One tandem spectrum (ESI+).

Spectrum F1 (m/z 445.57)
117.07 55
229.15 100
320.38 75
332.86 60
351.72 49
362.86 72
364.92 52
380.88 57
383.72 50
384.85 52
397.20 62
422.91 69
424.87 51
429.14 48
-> Reads as inorganic or metal-containing ion. Confidence 0.65. Retention time: 300 s.

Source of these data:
Organism: Homo sapiens
MS platform: maXis
Run details: method: maXis qTOF, positive mode; extract: ethyl acetate then methanol; clinical group: cystic fibrosis; material: sputum
Dataset: 4y longitudinal
